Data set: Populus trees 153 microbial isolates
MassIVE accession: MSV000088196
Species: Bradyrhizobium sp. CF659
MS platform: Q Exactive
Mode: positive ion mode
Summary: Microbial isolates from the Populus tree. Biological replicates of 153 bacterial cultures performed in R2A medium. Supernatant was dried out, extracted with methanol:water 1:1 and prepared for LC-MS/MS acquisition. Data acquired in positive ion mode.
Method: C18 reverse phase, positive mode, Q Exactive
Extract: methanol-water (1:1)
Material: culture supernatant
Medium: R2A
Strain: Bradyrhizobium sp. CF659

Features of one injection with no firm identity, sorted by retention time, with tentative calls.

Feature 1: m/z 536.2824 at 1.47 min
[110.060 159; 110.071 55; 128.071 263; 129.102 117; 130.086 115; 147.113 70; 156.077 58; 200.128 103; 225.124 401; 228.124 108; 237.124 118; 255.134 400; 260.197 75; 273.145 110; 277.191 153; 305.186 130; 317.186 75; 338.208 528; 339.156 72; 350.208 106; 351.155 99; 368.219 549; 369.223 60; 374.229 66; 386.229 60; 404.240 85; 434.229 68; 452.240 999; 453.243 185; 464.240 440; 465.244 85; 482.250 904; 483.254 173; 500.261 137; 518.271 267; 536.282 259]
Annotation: Mass differences fit H2O to 518.271, 2 H2O to 500.261, 3 H2O to 482.250. Small ions: 156.077 C6H10N3O2+, 147.113 C6H15N2O2+, 130.086 C6H12NO2+, 128.071 C6H10NO2+, 110.071 C5H8N3+, 110.060 C6H8NO+. Candidate ion formulas, none certain: C23H42N3O11+ 0.22. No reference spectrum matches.

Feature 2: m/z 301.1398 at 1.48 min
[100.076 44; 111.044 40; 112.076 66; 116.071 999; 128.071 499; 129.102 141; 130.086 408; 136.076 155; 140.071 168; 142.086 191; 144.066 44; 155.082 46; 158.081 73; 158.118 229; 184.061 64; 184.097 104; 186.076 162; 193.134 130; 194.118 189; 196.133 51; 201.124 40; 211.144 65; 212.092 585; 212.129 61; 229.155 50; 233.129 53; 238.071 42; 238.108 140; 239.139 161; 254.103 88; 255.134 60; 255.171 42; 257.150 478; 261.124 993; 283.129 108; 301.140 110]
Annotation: Likely formula C13H20N2O6 ([M+H]+, ion C13H21N2O6+). Likely class: Carboxylic acids and derivatives.
Annotated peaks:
301.140 precursor
283.129 C13H19N2O5+
257.150 C12H21N2O4+
255.134 C12H19N2O4+
254.103 C12H16NO5+
239.139 C12H19N2O3+
238.108 C12H16NO4+
238.071 C11H12NO5+
229.155 C11H21N2O3+
212.129 C11H18NO3+
212.092 C10H14NO4+
211.144 C11H19N2O2+
201.124 C9H17N2O3+
196.133 C11H18NO2+
194.118 C11H16NO2+
193.134 C11H17N2O+
186.076 C8H12NO4+
184.097 C9H14NO3+
184.061 C8H10NO4+
158.118 C8H16NO2+
158.081 C7H12NO3+
155.082 C7H11N2O2+
144.066 C6H10NO3+
142.086 C7H12NO2+
140.071 C7H10NO2+
136.076 C8H10NO+
130.086 C6H12NO2+
128.071 C6H10NO2+
116.071 C5H10NO2+
112.076 C6H10NO+
111.044 C6H7O2+
100.076 C5H10NO+

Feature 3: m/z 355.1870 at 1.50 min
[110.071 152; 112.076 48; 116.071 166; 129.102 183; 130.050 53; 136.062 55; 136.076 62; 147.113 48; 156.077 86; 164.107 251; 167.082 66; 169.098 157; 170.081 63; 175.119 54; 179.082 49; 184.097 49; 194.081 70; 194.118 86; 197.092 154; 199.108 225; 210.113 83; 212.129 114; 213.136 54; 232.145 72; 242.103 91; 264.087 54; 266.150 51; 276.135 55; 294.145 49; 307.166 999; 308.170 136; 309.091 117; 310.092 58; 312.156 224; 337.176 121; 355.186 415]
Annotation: Tentative composition C17H27N2O6+. This scan alone may not settle the call.
Annotated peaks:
355.186 precursor
337.176 C17H25N2O5+
312.156 C16H24O6+•
307.166 C16H23N2O4+
242.103 C11H16NO5+
212.129 C11H18NO3+
210.113 C11H16NO3+
199.108 C9H15N2O3+
197.092 C9H13N2O3+
194.118 C11H16NO2+
194.081 C10H12NO3+
184.097 C9H14NO3+
179.082 C9H11N2O2+
170.081 C8H12NO3+
169.098 C8H13N2O2+
167.082 C8H11N2O2+
164.107 C10H14NO+
147.113 C6H15N2O2+
136.076 C8H10NO+
130.050 C5H8NO3+
116.071 C5H10NO2+

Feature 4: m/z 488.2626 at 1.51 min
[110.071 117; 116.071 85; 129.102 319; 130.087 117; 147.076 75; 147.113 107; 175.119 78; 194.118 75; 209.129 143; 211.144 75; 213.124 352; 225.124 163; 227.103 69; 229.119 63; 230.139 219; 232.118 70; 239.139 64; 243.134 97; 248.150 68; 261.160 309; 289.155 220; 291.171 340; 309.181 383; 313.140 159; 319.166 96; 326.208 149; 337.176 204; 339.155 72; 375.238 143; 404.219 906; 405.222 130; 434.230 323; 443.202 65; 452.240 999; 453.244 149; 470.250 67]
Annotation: Tentative composition C22H38N3O9+.
Annotated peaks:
470.250 C22H36N3O8+
452.240 C22H34N3O7+
443.202 C20H31N2O9+
434.230 C22H32N3O6+
404.219 C21H30N3O5+
375.238 C19H35O7+
339.155 C16H23N2O6+
337.176 C17H25N2O5+
326.208 C16H28N3O4+
313.140 C14H21N2O6+
309.181 C16H25N2O4+
291.171 C16H23N2O3+
261.160 C15H21N2O2+
248.150 C11H22NO5+
243.134 C11H19N2O4+
239.139 C12H19N2O3+
232.118 C10H18NO5+
230.139 C11H20NO4+
229.119 C10H17N2O4+
227.103 C10H15N2O4+
225.124 C11H17N2O3+
213.124 C10H17N2O3+
211.144 C11H19N2O2+
209.129 C11H17N2O2+
194.118 C11H16NO2+
147.113 C6H15N2O2+
147.076 C5H11N2O3+
130.087 C6H12NO2+
116.071 C5H10NO2+
110.071 C5H8N3+

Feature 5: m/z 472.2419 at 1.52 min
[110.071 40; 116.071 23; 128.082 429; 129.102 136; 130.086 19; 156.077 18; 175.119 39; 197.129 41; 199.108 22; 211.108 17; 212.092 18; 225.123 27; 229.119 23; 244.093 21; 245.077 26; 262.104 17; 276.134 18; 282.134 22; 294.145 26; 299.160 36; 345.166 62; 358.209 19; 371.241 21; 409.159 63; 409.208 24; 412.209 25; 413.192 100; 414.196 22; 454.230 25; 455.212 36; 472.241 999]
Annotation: Small ions: 128.082 C5H10N3O+, 116.071 C5H10NO2+, 110.071 C5H8N3+. Candidate ion formulas, none certain: C20H34N5O8+ 0.27. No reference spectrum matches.

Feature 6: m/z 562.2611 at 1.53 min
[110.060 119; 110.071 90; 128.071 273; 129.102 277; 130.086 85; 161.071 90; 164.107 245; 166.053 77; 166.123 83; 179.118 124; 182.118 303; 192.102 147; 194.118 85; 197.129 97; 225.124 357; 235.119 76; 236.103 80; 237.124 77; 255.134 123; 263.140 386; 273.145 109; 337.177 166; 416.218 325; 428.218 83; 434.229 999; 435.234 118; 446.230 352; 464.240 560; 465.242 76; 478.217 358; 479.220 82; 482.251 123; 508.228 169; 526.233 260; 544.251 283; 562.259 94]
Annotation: Tentative composition C24H40N3O12+. Another ion of the same compound would help confirm this.
Annotated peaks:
562.259 precursor
544.251 C24H38N3O11+
508.228 C24H34N3O9+
482.251 C23H36N3O8+
464.240 C23H34N3O7+
446.230 C23H32N3O6+
434.229 C22H32N3O6+
428.218 C23H30N3O5+
416.218 C22H30N3O5+
337.177 C17H25N2O5+
273.145 C12H21N2O5+
263.140 C14H19N2O3+
255.134 C12H19N2O4+
237.124 C12H17N2O3+
236.103 C11H14N3O3+
225.124 C11H17N2O3+
197.129 C10H17N2O2+
194.118 C11H16NO2+
192.102 C11H14NO2+
182.118 C10H16NO2+
179.118 C10H15N2O+
166.123 C10H16NO+
164.107 C10H14NO+
161.071 C9H9N2O+
130.086 C6H12NO2+
128.071 C6H10NO2+
110.071 C5H8N3+
110.060 C6H8NO+

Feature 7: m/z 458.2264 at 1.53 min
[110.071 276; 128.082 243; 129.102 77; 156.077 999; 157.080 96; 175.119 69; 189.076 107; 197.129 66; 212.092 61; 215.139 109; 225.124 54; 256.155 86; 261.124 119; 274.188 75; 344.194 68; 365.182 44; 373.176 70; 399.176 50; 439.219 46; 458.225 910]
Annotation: Small ions: 156.077 C6H10N3O2+, 128.082 C5H10N3O+, 110.071 C5H8N3+. Often a marker: 110.071 (histidine immonium); isomers are possible. No confident formula. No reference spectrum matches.

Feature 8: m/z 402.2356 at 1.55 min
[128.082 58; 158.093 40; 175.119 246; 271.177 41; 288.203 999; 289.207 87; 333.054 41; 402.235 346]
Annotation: Likely formula C17H31N5O6 ([M+H]+, ion C17H32N5O6+). This scan alone may not settle the call.
Annotated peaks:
402.235 precursor
288.203 C12H26N5O3+
271.177 C12H23N4O3+
175.119 C6H15N4O2+
158.093 C6H12N3O2+
128.082 C5H10N3O+

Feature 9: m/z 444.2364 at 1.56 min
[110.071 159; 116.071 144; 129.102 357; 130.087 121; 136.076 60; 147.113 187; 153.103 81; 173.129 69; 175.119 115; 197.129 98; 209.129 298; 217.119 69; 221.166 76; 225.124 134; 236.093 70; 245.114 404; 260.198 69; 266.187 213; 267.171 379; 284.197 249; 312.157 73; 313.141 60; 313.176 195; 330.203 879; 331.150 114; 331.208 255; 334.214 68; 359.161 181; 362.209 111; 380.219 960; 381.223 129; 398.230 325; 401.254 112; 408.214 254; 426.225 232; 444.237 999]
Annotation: Likely formula C20H33N3O8 ([M+H]+, ion C20H34N3O8+).
Annotated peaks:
444.237 precursor
426.225 C20H32N3O7+
408.214 C20H30N3O6+
398.230 C19H32N3O6+
380.219 C19H30N3O5+
359.161 C19H23N2O5+
334.214 C18H28N3O3+
331.150 C14H23N2O7+
330.203 C15H28N3O5+
313.176 C15H25N2O5+
313.141 C14H21N2O6+
284.197 C14H26N3O3+
267.171 C14H23N2O3+
266.187 C14H24N3O2+
260.198 C12H26N3O3+
245.114 C10H17N2O5+
236.093 C12H14NO4+
225.124 C11H17N2O3+
221.166 C13H21N2O+
217.119 C9H17N2O4+
209.129 C11H17N2O2+
197.129 C10H17N2O2+
173.129 C8H17N2O2+
153.103 C8H13N2O+
147.113 C6H15N2O2+
136.076 C8H10NO+
130.087 C6H12NO2+
116.071 C5H10NO2+
110.071 C5H8N3+

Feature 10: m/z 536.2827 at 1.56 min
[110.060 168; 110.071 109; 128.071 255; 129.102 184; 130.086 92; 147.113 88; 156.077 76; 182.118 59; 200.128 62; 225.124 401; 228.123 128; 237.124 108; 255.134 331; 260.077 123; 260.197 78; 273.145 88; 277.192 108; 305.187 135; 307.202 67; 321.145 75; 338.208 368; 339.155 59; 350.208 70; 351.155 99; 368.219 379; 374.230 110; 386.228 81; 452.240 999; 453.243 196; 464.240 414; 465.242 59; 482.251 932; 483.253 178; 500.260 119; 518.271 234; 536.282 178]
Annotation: Mass differences fit H2O to 518.271, 3 H2O to 482.251, C6H10O5 to 374.230. Small ions: 156.077 C6H10N3O2+, 147.113 C6H15N2O2+, 130.086 C6H12NO2+, 128.071 C6H10NO2+, 110.071 C5H8N3+, 110.060 C6H8NO+. Candidate ion formulas, none certain: C23H42N3O11+ 0.27. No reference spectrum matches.

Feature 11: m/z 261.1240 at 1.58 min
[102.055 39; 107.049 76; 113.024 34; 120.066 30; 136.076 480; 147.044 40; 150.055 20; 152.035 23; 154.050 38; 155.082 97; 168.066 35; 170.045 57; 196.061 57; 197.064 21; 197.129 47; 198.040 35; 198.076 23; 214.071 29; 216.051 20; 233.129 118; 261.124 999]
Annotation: [M+H]+ of C14H16N2O3; a weak lead is cyclo(tyrosyl-prolyl), O=C1NC(Cc2ccc(O)cc2)C(=O)N2CCCC12 or something close to it. This scan alone may not settle the call.
Chance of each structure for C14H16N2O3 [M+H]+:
65% cyclo(tyrosyl-prolyl), O=C1NC(Cc2ccc(O)cc2)C(=O)N2CCCC12
3% O=C1NC2CCCN(C2=O)C1Cc1ccc(O)cc1
32% something else
Annotated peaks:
261.124 precursor
233.129 C13H17N2O2+
168.066 C8H10NO3+
155.082 C7H11N2O2+
154.050 C7H8NO3+
152.035 C7H6NO3+
150.055 C8H8NO2+
147.044 C9H7O2+
136.076 C8H10NO+
120.066 C4H10NO3+
113.024 C5H5O3+
107.049 C7H7O+
102.055 C4H8NO2+

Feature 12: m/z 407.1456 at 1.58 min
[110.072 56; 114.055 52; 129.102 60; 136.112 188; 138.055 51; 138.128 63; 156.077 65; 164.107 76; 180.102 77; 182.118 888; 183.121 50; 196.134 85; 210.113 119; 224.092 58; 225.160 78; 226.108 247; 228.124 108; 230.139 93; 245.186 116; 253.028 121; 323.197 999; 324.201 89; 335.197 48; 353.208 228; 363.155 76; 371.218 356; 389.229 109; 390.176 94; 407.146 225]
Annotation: Small ions: 164.107 C10H14NO+, 156.077 C6H10N3O2+, 138.128 C9H16N+, 138.055 C7H8NO2+, 136.112 C9H14N+, 114.055 C5H8NO2+, 110.072 C5H8N3+. No confident formula. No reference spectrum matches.

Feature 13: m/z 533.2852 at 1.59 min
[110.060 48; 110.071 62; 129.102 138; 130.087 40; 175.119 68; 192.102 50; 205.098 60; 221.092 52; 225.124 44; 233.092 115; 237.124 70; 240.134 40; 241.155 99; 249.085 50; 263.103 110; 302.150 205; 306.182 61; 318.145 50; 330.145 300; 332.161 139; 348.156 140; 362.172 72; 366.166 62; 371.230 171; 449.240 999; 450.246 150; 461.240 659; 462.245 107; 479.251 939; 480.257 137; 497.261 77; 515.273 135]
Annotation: Small ions: 110.071 C5H8N3+. No confident formula. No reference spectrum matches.

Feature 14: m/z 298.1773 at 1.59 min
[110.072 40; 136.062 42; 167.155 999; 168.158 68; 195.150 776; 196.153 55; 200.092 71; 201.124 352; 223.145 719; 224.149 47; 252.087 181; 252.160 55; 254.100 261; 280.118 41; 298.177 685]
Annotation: Tentative composition C14H24N3O4+.
Annotated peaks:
298.177 precursor
223.145 C12H19N2O2+
201.124 C9H17N2O3+
200.092 C9H14NO4+
195.150 C11H19N2O+
167.155 C10H19N2+
110.072 C5H8N3+

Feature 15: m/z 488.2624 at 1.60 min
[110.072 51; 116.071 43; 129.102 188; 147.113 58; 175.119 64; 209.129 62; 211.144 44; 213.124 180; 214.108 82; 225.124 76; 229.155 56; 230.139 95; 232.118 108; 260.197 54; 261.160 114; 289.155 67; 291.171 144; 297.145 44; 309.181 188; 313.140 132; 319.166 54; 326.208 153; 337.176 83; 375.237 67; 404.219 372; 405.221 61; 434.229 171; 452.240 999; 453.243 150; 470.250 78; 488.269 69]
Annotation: Tentative composition C22H38N3O9+.
Annotated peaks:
470.250 C22H36N3O8+
452.240 C22H34N3O7+
434.229 C22H32N3O6+
404.219 C21H30N3O5+
337.176 C17H25N2O5+
326.208 C16H28N3O4+
313.140 C14H21N2O6+
309.181 C16H25N2O4+
297.145 C14H21N2O5+
291.171 C16H23N2O3+
261.160 C15H21N2O2+
260.197 C12H26N3O3+
232.118 C10H18NO5+
230.139 C11H20NO4+
229.155 C11H21N2O3+
225.124 C11H17N2O3+
214.108 C10H16NO4+
213.124 C10H17N2O3+
211.144 C11H19N2O2+
209.129 C11H17N2O2+
147.113 C6H15N2O2+
116.071 C5H10NO2+
110.072 C5H8N3+

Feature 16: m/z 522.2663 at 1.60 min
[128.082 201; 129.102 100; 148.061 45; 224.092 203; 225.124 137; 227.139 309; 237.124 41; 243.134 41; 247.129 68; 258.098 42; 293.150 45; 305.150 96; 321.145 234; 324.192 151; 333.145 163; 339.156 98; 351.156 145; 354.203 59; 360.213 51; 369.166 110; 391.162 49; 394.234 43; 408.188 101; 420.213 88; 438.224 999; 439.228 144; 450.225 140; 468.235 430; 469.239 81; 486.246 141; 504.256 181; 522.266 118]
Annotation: Mass differences fit H2O to 504.256, 2 H2O to 486.246, 3 H2O to 468.235. Small ions: 128.082 C5H10N3O+. No confident formula. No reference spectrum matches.
